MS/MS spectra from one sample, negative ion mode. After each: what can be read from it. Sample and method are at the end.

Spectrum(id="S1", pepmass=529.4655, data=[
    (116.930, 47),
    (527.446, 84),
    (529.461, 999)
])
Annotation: Ion formula probably C35H61O3-. This scan alone may not settle the call. It comes off at 11.0 min.

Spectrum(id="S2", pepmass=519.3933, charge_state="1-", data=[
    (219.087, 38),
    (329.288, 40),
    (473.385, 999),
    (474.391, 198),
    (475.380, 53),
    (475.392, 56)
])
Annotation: Ion formula probably C28H55O8-. This scan alone may not settle the call. It comes off at 11.0 min.
Peak assignments: 473.385 = C27H53O6- (CH2O2 lost)

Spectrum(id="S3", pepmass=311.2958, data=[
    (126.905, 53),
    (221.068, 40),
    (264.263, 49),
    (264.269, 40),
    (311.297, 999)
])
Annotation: Composition C20H39O2-; not identified further. It comes off at 11.0 min.

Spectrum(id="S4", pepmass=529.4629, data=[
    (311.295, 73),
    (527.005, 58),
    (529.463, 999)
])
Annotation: Composition C35H61O3-; not identified further. This scan alone may not settle the call. It comes off at 11.1 min.
Peak assignments: 529.463 = C35H61O3- (precursor); 311.295 = C20H39O2-

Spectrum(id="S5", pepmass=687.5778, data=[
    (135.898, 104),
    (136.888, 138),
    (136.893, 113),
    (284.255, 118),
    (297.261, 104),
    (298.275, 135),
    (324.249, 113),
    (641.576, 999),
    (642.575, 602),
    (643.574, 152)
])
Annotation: Likely inorganic or metal-containing ion. It comes off at 11.1 min.

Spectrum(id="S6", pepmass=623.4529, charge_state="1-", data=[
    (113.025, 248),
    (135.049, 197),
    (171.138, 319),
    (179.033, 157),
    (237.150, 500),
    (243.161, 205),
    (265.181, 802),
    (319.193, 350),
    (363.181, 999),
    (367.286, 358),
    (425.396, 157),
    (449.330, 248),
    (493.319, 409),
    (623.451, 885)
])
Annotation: Ion C36H63O8-, likely [M-H]- of C36H64O8; structure open. It comes off at 11.1 min.
Peak assignments: 623.451 = C36H63O8- (precursor); 493.319 = C28H45O7-; 367.286 = C22H39O4-; 319.193 = C19H27O4-; 265.181 = C16H25O3-; 243.161 = C13H23O4-; 237.150 = C14H21O3-; 171.138 = C10H19O2-; 113.025 = C5H5O3-

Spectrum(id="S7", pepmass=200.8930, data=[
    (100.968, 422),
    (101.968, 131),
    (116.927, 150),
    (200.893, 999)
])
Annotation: Likely inorganic or metal-containing ion. This scan alone may not settle the call. It comes off at 11.7 min.

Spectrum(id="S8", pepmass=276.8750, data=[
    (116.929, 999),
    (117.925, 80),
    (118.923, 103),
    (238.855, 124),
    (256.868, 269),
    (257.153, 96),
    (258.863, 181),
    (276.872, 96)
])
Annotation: Likely inorganic or metal-containing ion. It comes off at 11.7 min.

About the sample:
Source: Asparagopsis taxiformis
Mass spectrometer: Bruker timsTOF
Time: Spring
Sampling year: 2023
Material: gametophyte thalli
Run details: site: Shikmona; fractiontype: I'
Data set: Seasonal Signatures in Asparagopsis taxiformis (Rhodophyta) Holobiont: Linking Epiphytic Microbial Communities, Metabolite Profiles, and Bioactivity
